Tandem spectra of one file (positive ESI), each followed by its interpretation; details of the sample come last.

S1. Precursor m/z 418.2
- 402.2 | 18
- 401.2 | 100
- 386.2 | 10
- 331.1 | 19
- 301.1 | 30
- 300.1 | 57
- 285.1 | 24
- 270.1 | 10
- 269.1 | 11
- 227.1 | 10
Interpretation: [M+NH4]+ of C23H28O6, probably Schisandrin B, COc1cc2c(c(OC)c1OC)-c1c(cc3c(c1OC)OCO3)CC(C)C(C)C2. Class: Tannins. Confidence 0.71. Retention 4.3 min.
Ranked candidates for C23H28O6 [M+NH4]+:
Schisandrin B, COc1cc2c(c(OC)c1OC)-c1c(cc3c(c1OC)OCO3)CC(C)C(C)C2 0.71
COc1cc2c(c(OC)c1OC)-c1c(cc(OC)c3c1OCO3)CC(C)C(C)C2 0.06
something else 0.23

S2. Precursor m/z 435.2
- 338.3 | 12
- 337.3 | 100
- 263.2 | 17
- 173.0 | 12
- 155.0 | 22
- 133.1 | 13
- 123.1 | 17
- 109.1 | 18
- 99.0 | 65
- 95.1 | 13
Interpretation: Tentatively the lipid LPA 18:2 (C21H39O7P, [M+H]+). Confidence 0.53. Retention 4.1 min.

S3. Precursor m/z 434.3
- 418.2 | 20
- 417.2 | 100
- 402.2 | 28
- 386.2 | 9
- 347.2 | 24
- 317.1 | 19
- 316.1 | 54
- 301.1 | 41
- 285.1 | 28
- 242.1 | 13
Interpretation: [M+NH4]+ of C24H32O6, probably schisandrin A, COc1cc2c(c(OC)c1OC)-c1c(cc(OC)c(OC)c1OC)CC(C)C(C)C2. Class: Tannins. Confidence 0.84. Retention 4.2 min.
Ranked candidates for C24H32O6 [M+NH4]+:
schisandrin A, COc1cc2c(c(OC)c1OC)-c1c(cc(OC)c(OC)c1OC)CC(C)C(C)C2 0.84
something else 0.16

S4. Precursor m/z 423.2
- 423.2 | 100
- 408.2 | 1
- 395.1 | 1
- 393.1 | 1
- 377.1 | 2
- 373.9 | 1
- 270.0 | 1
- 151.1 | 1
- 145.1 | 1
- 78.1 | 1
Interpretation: Tentatively Schisandrin B, COc1cc2c(c(OC)c1OC)-c1c(cc3c(c1OC)OCO3)CC(C)C(C)C2 (C23H28O6, [M+Na]+). Confidence 0.55. Retention 4.3 min.
Ranked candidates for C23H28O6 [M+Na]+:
Schisandrin B, COc1cc2c(c(OC)c1OC)-c1c(cc3c(c1OC)OCO3)CC(C)C(C)C2 0.55
something else 0.45

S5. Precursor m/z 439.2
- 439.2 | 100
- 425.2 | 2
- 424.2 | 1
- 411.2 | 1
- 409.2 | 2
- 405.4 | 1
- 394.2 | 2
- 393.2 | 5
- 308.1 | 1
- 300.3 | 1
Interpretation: Tentatively schisandrin A, COc1cc2c(c(OC)c1OC)-c1c(cc(OC)c(OC)c1OC)CC(C)C(C)C2 (C24H32O6, [M+Na]+). Confidence 0.64. Retention 4.1 min.
Ranked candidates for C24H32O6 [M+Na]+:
schisandrin A, COc1cc2c(c(OC)c1OC)-c1c(cc(OC)c(OC)c1OC)CC(C)C(C)C2 0.64
something else 0.36

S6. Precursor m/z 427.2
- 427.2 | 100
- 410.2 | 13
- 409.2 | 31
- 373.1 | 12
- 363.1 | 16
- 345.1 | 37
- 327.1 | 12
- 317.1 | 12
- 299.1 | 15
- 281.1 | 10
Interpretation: Likely formula C20H26O10 ([M+H]+, ion C20H27O10+). Confidence 0.75. Retention 2.7 min.

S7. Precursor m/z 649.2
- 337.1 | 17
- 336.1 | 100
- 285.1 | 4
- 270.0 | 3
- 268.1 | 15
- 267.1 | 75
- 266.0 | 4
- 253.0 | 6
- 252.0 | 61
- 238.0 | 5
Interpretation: Likely formula C18H19NO4 ([2M+Na]+, ion C36H38N2NaO8+). This ion alone may not settle the call. Confidence 0.77. Retention 3.2 min.

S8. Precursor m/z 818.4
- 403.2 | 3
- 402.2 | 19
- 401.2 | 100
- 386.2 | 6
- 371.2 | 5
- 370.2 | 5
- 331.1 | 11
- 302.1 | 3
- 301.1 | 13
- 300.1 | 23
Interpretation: Best ion formula, uncertain: C46H60NO12+. This ion alone may not settle the call. Confidence 0.69. Retention 4.3 min.

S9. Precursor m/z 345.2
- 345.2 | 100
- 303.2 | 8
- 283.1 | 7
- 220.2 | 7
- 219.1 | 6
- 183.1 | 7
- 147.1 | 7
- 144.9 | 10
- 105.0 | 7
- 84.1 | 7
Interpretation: Ion formula C20H34NaO3+; adduct and structure open. This ion alone may not settle the call. Retention 3.8 min.

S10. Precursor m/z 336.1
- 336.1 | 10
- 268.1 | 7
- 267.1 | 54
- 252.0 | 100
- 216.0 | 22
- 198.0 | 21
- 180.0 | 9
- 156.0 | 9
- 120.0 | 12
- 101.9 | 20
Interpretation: Best ion formula, uncertain: C18H19NNaO4+. Confidence 0.54. Retention 3.2 min.
Ranked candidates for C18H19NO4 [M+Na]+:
COc1ccc2c(OC)c3ccoc3nc2c1OCC=C(C)C 0.15
7-Isopentenyloxy-gamma-fagarine, COc1c2ccoc2nc2c(OC)c(OCC=C(C)C)ccc12 0.05
Perfamine, COc1c2c(nc3occc13)C(CC=C(C)C)(OC)C(=O)C=C2 0.04
COc1cc(OCC=C(C)C)c2nc3occc3c(OC)c2c1 0.03
something else 0.73

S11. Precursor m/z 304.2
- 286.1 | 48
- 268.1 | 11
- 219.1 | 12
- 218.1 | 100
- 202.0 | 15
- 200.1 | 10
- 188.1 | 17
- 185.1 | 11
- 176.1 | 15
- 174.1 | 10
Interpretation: Likely formula C17H21NO4 ([M+H]+, ion C17H22NO4+). Confidence 0.81. Retention 3.1 min.

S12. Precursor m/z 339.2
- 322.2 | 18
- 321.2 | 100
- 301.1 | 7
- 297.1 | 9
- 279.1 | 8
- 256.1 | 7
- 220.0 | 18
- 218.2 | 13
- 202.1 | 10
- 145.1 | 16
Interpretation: Best ion formula, uncertain: C20H28NaO3+. A better scan would help confirm this. Confidence 0.80. Retention 3.7 min.
Ranked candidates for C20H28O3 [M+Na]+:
CC(C)(O)c1ccc2c(c1)CCC1C(C)(C(=O)O)CCCC21C 0.08
CC(C)c1ccc2c(c1)C(O)CC1C(C)(C(=O)O)CCCC21C 0.05
something else 0.87

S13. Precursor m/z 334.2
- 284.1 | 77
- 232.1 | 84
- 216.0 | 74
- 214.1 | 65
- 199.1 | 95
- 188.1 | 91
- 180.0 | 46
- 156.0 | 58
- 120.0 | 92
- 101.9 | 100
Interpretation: Ion formula C18H24NO5+; adduct and structure open. A better scan would help confirm this. Retention 2.9 min.

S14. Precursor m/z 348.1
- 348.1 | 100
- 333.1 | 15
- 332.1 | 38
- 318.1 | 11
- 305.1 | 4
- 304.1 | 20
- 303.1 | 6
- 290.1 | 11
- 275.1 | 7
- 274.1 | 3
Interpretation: [M]+ of C21H18NO4, probably Chelerythrine, COc1ccc2c(c[n+](C)c3c4cc5c(cc4ccc23)OCO5)c1OC. Class: Benzophenanthridine alkaloids. Confidence 0.83. Retention 2.7 min.
Ranked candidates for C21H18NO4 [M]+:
Chelerythrine, COc1ccc2c(c[n+](C)c3c4cc5c(cc4ccc23)OCO5)c1OC 0.83
something else 0.17

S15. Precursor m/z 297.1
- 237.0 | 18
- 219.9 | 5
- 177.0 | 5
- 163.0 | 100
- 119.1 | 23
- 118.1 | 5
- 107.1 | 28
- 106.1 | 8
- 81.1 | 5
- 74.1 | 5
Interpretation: Likely formula C19H20O3 ([M+H]+, ion C19H21O3+). Class: Coumarins and derivatives. Confidence 0.89. Retention 3.9 min.
Ranked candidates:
7-(8-hydroxy-3,7-dimethylocta-2,6-dienoxy)chromen-2-one, CC(=CCCC(C)=CCOc1ccc2ccc(=O)oc2c1)CO as [M+H-H2O]+ 0.16
Marmin, CC(=CCOc1ccc2ccc(=O)oc2c1)CCC(O)C(C)(C)O as [M+H-2H2O]+ 0.05
Anisocoumarin h, CC(C)=CC(O)CC(C)=CCOc1ccc2ccc(=O)oc2c1 as [M+H-H2O]+ 0.04
7-(4-hydroxy-3,7-dimethylocta-2,6-dienoxy)chromen-2-one, CC(C)=CCC(O)C(C)=CCOc1ccc2ccc(=O)oc2c1 as [M+H-H2O]+ 0.03
something else 0.72

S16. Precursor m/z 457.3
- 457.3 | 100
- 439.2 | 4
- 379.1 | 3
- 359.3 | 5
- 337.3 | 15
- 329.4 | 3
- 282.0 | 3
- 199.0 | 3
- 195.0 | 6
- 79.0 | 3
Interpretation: Best ion formula, uncertain: C22H42NaO8+. This ion alone may not settle the call. Retention 4.0 min.

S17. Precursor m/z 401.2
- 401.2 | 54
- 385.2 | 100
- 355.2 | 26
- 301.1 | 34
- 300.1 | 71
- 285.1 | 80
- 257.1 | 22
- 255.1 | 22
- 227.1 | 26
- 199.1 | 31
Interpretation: [M+H]+ of C23H28O6, probably Schisandrin B, COc1cc2c(c(OC)c1OC)-c1c(cc3c(c1OC)OCO3)CC(C)C(C)C2. Class: Tannins. Confidence 0.81. Retention 4.3 min.
Ranked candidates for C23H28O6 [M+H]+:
Schisandrin B, COc1cc2c(c(OC)c1OC)-c1c(cc3c(c1OC)OCO3)CC(C)C(C)C2 0.81
COc1cc2c(c(OC)c1OC)-c1c(cc(OC)c3c1OCO3)CC(C)C(C)C2 0.07
COc1cc2c(c(OC)c1OC)-c1c(cc3c(c1OC)OCO3)C(C)C(C)(C)C2 0.04
something else 0.08

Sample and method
Acquired on: Maxis II HD Bruker q-TOF
Run type: standard
Dataset: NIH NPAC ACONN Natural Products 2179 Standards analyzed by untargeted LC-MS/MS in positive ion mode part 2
